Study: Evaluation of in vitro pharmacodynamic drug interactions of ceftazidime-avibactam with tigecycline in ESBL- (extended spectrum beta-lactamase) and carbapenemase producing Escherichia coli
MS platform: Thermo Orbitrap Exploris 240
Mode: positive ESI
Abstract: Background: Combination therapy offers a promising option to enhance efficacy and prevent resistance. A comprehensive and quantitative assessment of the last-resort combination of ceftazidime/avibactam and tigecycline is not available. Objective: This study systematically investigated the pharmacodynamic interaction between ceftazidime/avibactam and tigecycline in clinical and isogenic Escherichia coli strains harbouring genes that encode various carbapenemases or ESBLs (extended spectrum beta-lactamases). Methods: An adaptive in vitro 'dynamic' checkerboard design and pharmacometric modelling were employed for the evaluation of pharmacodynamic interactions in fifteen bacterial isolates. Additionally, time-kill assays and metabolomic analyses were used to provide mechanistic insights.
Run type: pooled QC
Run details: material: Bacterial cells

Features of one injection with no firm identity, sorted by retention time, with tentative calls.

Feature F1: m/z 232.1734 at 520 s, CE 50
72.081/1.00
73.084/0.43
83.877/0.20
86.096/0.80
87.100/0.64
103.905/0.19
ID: Tentatively ValylIsoleucine, CCC(C)C(NC(=O)C(N)C(C)C)C(=O)O or a related isomer (C11H22N2O3, [M+H]+). What was isolated is the M+1 isotope of that ion.

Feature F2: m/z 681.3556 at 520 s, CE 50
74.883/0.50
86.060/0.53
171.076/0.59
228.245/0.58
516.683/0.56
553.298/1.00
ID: C30H49N8O10+; most likely C30H48N8O10 as [M+H]+. No structure assigned. Another ion of the same compound would help confirm this.
Peaks: 553.298 C25H41N6O8+; 171.076 C7H11N2O3+; 86.060 C4H8NO+

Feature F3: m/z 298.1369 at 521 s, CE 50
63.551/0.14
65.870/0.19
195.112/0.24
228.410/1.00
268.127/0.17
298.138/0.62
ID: Composition C11H21N3NaO5+; not identified further. Another ion of the same compound would help confirm this. Much of the strong signal is not assigned to this ion.
